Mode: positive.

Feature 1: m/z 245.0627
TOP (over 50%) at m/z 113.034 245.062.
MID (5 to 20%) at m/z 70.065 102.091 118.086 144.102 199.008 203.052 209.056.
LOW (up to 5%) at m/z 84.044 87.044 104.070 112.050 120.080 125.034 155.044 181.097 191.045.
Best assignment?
Ion formula probably C8H14NaO7+. This ion alone may not settle the call. Much of the strong signal is not assigned to this ion. It comes off at 20 s.

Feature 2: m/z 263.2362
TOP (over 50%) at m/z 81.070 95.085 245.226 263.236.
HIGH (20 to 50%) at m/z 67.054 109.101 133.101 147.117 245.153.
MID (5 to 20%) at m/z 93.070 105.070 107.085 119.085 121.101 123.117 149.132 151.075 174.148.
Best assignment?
Composition C18H31O+; not identified further. Likely class: Fatty Acyls. (p = 1.00). It comes off at 26 s.
Peak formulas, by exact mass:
- 67.054 C5H7+ (loss of C13H24O)
- 81.070 C6H9+ (loss of C12H22O)
- 93.070 C7H9+ (loss of C11H22O)
- 95.085 C7H11+ (loss of C11H20O)
- 105.070 C8H9+ (loss of C10H22O)
- 107.085 C8H11+ (loss of C10H20O)
- 109.101 C8H13+ (loss of C10H18O)
- 119.085 C9H11+ (loss of C9H20O)
- 123.117 C9H15+ (loss of C9H16O)
- 133.101 C10H13+ (loss of C8H18O)
- 147.117 C11H15+ (loss of C7H16O)
- 149.132 C11H17+ (loss of C7H14O)
- 245.226 C18H29+ (loss of H2O)
- 263.236 precursor

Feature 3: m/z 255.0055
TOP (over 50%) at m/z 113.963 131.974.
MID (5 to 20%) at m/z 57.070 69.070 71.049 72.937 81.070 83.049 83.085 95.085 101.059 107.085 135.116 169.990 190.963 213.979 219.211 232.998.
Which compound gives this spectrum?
Likely iron adduct ion: FeC8H11N2O4+. (p = 0.81). It comes off at 23 s.

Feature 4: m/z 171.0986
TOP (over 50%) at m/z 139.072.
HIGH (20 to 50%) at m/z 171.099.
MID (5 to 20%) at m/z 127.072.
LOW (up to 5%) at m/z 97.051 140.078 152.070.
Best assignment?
Likely 2-N-(methoxymethyl)-1,3,5-triazine-2,4,6-triamine, COCNc1nc(N)nc(N)n1 (C5H10N6O, [M+H]+). Likely class: Triazines. (p = 0.73). It comes off at 19 s.
Ranked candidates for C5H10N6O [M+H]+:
- 73% 2-N-(methoxymethyl)-1,3,5-triazine-2,4,6-triamine, COCNc1nc(N)nc(N)n1
- 27% not listed

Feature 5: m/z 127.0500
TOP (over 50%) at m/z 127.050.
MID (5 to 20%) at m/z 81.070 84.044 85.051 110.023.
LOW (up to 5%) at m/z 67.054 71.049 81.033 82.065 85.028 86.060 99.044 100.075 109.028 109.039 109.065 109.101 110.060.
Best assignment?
Ion C5H7N2O2+, likely [M+H]+ of C5H6N2O2; structure open. It comes off at 25 s.

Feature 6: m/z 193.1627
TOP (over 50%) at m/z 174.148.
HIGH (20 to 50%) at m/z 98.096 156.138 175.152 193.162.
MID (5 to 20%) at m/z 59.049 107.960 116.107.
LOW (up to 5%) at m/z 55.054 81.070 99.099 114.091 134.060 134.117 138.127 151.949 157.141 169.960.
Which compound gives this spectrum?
Likely Triisopropanolamine, CC(O)CN(CC(C)O)CC(C)O (C9H21NO3, [M+H]+). Likely class: Organonitrogen compounds. The selected precursor is its M+1 isotope peak. (p = 0.80). It comes off at 16 s.

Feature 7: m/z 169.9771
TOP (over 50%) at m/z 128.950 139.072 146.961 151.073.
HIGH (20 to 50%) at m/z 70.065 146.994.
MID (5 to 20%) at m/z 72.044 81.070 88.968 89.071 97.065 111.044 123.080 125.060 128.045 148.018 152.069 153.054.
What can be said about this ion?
Likely iron adduct ion: FeC4H6N2O2+. This scan alone may not settle the call. (p = 0.86). It comes off at 28 s.

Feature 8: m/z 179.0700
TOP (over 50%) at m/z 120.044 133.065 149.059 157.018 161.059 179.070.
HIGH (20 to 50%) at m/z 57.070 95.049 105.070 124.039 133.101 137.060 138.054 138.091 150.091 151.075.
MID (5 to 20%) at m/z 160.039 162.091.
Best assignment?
Ion C10H11O3+, likely [M+H]+ of C10H10O3; structure open. (p = 0.85). It comes off at 24 s.
Peak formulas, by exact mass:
- 95.049 C6H7O+ (loss of C4H4O2)
- 105.070 C8H9+ (loss of C2H2O3)
- 133.065 C9H9O+ (loss of CH2O2)
- 137.060 C8H9O2+ (loss of C2H2O)
- 149.059 C9H9O2+ (loss of CH2O)
- 151.075 C9H11O2+ (loss of CO)
- 161.059 C10H9O2+ (loss of H2O)
- 179.070 precursor

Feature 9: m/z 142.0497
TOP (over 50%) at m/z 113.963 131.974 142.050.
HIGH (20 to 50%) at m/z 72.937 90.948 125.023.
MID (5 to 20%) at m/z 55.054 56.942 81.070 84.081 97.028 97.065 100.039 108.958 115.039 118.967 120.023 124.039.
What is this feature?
Composition C6H8NO3+; not identified further. This scan alone may not settle the call. Much of the strong signal is not assigned to this ion. It comes off at 20 s.

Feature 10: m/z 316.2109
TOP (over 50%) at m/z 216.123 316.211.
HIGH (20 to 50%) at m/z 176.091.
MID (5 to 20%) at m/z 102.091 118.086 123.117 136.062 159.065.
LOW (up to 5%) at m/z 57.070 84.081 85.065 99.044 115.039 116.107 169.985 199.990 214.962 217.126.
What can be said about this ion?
Tentatively COC(=O)CCC(=O)OCCN1C(C)(C)CC(O)CC1(C)C (C16H29NO5, [M+H]+). (p = 0.63). It comes off at 17 s.
Peak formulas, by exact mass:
- 84.081 C5H10N+
- 85.065 C5H9O+
- 102.091 C5H12NO+
- 115.039 C5H7O3+
- 116.107 C6H14NO+
- 118.086 C5H12NO2+ (loss of C11H18O3)
- 123.117 C9H15+ (loss of C7H15NO5)
- 159.065 C7H11O4+ (loss of C9H19NO)
- 176.091 C7H14NO4+ (loss of C9H16O)
- 216.123 C10H18NO4+ (loss of C6H12O)
- 316.211 precursor
Ranked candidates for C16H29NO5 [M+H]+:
- 63% COC(=O)CCC(=O)OCCN1C(C)(C)CC(O)CC1(C)C
- 6% C=C(CC(=O)OC)OOCCN1C(C)(C)CC(O)CC1(C)C
- 3% COC(=O)CCC(=O)OCCN1C(C)(C)CCC(O)C1(C)C
- 28% not listed

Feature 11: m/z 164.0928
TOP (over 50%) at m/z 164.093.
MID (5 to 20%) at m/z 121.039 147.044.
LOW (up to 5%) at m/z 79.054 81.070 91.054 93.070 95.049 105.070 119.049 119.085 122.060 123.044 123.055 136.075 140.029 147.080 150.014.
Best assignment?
Fragments with one fitting formula: 136.075 C8H10NO+, 123.055 C6H7N2O+, 122.060 C7H8NO+, 119.085 C9H11+, 105.070 C8H9+, 95.049 C6H7O+, 93.070 C7H9+, 91.054 C7H7+. Formula: undetermined. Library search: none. It comes off at 25 s.

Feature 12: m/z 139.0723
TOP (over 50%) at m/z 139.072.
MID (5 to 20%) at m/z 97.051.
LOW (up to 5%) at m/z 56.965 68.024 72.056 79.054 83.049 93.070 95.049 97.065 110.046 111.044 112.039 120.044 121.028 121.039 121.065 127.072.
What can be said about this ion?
Ion C4H7N6+, likely [M+H]+ of C4H6N6; structure open. This scan alone may not settle the call. (p = 0.81). It comes off at 26 s.
Ranked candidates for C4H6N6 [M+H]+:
- 37% 6-(methylideneamino)-1,3,5-triazine-2,4-diamine, C=Nc1nc(N)nc(N)n1
- 10% 5,6-diiminopyrimidine-2,4-diamine, N=C1N=C(N)N=C(N)C1=N
- 53% not listed

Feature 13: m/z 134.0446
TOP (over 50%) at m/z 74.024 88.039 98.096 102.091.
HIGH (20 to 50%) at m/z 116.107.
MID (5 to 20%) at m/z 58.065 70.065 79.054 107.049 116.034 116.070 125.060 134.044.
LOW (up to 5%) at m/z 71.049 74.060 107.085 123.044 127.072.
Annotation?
[M+H]+ of C4H7NO4; a weak lead is Aspartic acid, NC(CC(=O)O)C(=O)O or something close to it. Likely class: Carboxylic acids and derivatives. (p = 0.66). It comes off at 15 s.
Peak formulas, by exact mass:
- 74.024 C2H4NO2+ (loss of C2H4O2)
- 88.039 C3H6NO2+ (loss of CH2O2)
- 116.034 C4H6NO3+ (loss of H2O)
- 134.044 precursor
Ranked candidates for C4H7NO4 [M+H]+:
- 37% Aspartic acid, NC(CC(=O)O)C(=O)O
- 3% 2-acetyloxy-2-aminoacetic acid, CC(=O)OC(N)C(=O)O
- 60% not listed

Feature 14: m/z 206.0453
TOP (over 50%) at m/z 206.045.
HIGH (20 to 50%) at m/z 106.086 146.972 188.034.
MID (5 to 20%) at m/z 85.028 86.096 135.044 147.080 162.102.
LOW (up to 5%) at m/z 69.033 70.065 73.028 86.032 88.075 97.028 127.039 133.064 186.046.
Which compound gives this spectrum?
Ion C5H13NNaO4S+, likely [M+Na]+ of C5H13NO4S; structure open. This scan alone may not settle the call. (p = 0.81). It comes off at 17 s.
Peak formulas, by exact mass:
- 69.033 C4H5O+ (loss of CH8NNaO3S)
- 70.065 C4H8N+ (loss of CH5NaO4S)
- 73.028 C3H5O2+ (loss of C2H8NNaO2S)
- 85.028 C4H5O2+ (loss of CH8NNaO2S)
- 86.096 C5H12N+ (loss of HNaO4S)
- 88.075 C4H10NO+ (loss of CH3NaO3S)
- 97.028 C5H5O2+ (loss of H8NNaO2S)
- 106.086 C4H12NO2+ (loss of CHNaO2S)
- 146.972 C2H4NaO4S+ (loss of C3H9N)
- 206.045 precursor
Ranked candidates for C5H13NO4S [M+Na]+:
- 11% choline sulfate, C[N+](C)(C)CCOS(=O)(=O)[O-]
- 89% not listed

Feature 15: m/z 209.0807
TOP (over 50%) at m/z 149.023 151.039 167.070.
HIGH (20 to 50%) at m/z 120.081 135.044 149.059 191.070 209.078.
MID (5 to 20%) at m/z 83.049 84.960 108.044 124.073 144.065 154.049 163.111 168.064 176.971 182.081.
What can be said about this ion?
Losses from the precursor: H2O to 191.070, C2H2O to 167.070, C2H4O2 to 149.059. Candidate ion formulas, none certain: C11H13O4+ (50% of fragment height). Assuming C11H13O4+: fragment formulas: 191.070 C11H11O3+, 167.070 C9H11O3+, 151.039 C8H7O3+, 149.059 C9H9O2+, 149.023 C8H5O3+, 135.044 C8H7O2+, 83.049 C5H7O+. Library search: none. It comes off at 20 s.

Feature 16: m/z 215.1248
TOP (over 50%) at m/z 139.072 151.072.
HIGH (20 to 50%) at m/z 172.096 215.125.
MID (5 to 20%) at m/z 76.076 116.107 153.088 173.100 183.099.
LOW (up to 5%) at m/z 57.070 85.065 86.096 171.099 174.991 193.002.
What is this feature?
Tentatively 2-N,4-N-bis(methoxymethyl)-1,3,5-triazine-2,4,6-triamine, COCNc1nc(N)nc(NCOC)n1 (C7H14N6O2, [M+H]+). Likely class: Triazines. (p = 0.67). It comes off at 25 s.
Peak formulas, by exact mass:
- 76.076 C3H10NO+ (loss of C4H5N5O)
- 183.099 C6H11N6O+ (loss of CH4O)
- 215.125 precursor
Ranked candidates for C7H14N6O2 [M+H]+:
- 67% 2-N,4-N-bis(methoxymethyl)-1,3,5-triazine-2,4,6-triamine, COCNc1nc(N)nc(NCOC)n1
- 10% 2-N,2-N-bis(methoxymethyl)-1,3,5-triazine-2,4,6-triamine, COCN(COC)c1nc(N)nc(N)n1
- 23% not listed

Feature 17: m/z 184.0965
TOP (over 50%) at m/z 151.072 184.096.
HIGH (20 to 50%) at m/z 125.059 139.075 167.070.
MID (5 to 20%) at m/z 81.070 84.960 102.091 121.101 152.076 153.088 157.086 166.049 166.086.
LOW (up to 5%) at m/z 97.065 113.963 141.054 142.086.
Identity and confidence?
Composition C9H14NO3+; not identified further. (p = 0.91). It comes off at 27 s.
Peak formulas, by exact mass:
- 81.070 C6H9+ (loss of C3H5NO3)
- 97.065 C6H9O+ (loss of C3H5NO2)
- 102.091 C5H12NO+ (loss of C4H2O2)
- 125.059 C7H9O2+ (loss of C2H5NO)
- 139.075 C8H11O2+ (loss of CH3NO)
- 141.054 C7H9O3+ (loss of C2H5N)
- 142.086 C7H12NO2+ (loss of C2H2O)
- 157.086 C8H13O3+ (loss of HCN)
- 166.086 C9H12NO2+ (loss of H2O)
- 167.070 C9H11O3+ (loss of NH3)
- 184.096 precursor

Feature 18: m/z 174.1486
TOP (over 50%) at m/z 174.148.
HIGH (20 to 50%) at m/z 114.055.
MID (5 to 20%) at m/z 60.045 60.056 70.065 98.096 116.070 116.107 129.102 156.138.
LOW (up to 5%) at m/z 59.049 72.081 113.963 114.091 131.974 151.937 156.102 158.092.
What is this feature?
Composition C9H20NO2+; not identified further. (p = 1.00). It comes off at 18 s.
Peak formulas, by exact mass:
- 59.049 C3H7O+ (loss of C6H13NO)
- 60.045 C2H6NO+ (loss of C7H14O)
- 70.065 C4H8N+ (loss of C5H12O2)
- 72.081 C4H10N+ (loss of C5H10O2)
- 98.096 C6H12N+ (loss of C3H8O2)
- 114.091 C6H12NO+ (loss of C3H8O)
- 116.070 C5H10NO2+ (loss of C4H10)
- 116.107 C6H14NO+ (loss of C3H6O)
- 156.138 C9H18NO+ (loss of H2O)
- 174.148 precursor
Ranked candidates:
- 30% Triisopropanolamine, CC(O)CN(CC(C)O)CC(C)O as [M+H-H2O]+
- 15% 1-(2,6-dimethylmorpholin-4-yl)propan-2-ol, CC(O)CN1CC(C)OC(C)C1 as [M+H]+
- 55% not listed

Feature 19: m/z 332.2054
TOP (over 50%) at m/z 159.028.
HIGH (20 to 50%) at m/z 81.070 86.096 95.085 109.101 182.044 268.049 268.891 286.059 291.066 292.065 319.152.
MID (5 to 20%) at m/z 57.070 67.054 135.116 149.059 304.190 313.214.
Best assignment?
Ion formula probably C16H30NO6+. This scan alone may not settle the call. (p = 0.79). It comes off at 22 s.
Peak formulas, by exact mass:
- 57.070 C4H9+
- 67.054 C5H7+
- 81.070 C6H9+
- 95.085 C7H11+
- 109.101 C8H13+
- 135.116 C10H15+ (loss of C6H15NO6)
- 149.059 C9H9O2+ (loss of C7H21NO4)
- 159.028 C6H7O5+ (loss of C10H23NO)
- 182.044 C8H8NO4+ (loss of C8H22O2)

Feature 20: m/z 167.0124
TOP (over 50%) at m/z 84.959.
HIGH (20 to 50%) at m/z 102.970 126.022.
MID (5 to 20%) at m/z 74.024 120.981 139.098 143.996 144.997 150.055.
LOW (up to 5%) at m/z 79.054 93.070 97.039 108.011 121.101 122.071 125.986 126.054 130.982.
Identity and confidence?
Likely inorganic or metal-containing ion. This scan alone may not settle the call. (p = 0.78). It comes off at 18 s.

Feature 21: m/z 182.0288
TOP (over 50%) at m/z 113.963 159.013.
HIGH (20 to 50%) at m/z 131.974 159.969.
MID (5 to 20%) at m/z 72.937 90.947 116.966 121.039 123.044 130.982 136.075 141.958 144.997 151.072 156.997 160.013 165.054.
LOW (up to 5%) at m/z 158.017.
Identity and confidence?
Fragments with one fitting formula: 123.044 C7H7O2+. Formula: undetermined. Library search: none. It comes off at 20 s.

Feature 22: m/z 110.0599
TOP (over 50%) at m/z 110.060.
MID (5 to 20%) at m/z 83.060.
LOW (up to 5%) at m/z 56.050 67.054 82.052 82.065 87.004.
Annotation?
Composition C6H8NO+; not identified further. This scan alone may not settle the call. It comes off at 16 s.

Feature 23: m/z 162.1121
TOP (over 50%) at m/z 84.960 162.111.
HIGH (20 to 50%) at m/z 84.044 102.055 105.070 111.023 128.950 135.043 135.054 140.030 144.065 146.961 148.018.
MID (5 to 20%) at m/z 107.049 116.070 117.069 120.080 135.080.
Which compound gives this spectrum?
Ion formula probably C7H16NO3+. It comes off at 21 s.

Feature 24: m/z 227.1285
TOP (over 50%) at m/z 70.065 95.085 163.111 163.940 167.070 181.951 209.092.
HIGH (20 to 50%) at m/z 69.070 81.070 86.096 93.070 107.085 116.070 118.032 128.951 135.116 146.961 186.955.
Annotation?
Losses from the precursor: C5H8O4 to 95.085. Fragments with one fitting formula: 163.111 C11H15O+, 135.116 C10H15+, 107.085 C8H11+, 95.085 C7H11+, 93.070 C7H9+, 86.096 C5H12N+, 81.070 C6H9+, 70.065 C4H8N+, 69.070 C5H9+. Commonly read as 86.096 (leucine or isoleucine immonium), 70.065 (proline immonium), though other structures fit. Formula: undetermined. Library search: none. It comes off at 28 s.

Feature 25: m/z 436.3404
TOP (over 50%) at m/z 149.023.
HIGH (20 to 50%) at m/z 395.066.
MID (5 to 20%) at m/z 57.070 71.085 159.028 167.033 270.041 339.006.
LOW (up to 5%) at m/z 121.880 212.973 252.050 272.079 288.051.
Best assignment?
Ion C26H46NO4+, likely [M+NH4]+ of C26H42O4; structure open. Likely class: Benzene and substituted derivatives. This scan alone may not settle the call. (p = 0.85). It comes off at 28 s.
Peak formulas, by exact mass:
- 57.070 C4H9+
- 71.085 C5H11+
- 149.023 C8H5O3+
- 167.033 C8H7O4+
Ranked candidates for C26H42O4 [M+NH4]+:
- 10% Dinonyl phthalate, CCCCCCCCCOC(=O)c1ccccc1C(=O)OCCCCCCCCC
- 5% Octyl decyl phthalate, CCCCCCCCCCOC(=O)c1ccccc1C(=O)OCCCCCCCC
- 3% 1-O-heptyl 2-O-undecyl benzene-1,2-dicarboxylate, CCCCCCCCCCCOC(=O)c1ccccc1C(=O)OCCCCCCC
- 3% bis(2-ethylheptyl) benzene-1,2-dicarboxylate, CCCCCC(CC)COC(=O)c1ccccc1C(=O)OCC(CC)CCCCC
- 79% not listed

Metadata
Species: Alternaria
Mass spectrometer: Q Exactive
Time: 3 weeks
Material: fungal culture extract
Extract: ethyl acetate
Method: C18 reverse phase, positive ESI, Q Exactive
Title: Chemical and Genetic Fungal Diversity
Tags: LCMS, ALTERNARIA
MassIVE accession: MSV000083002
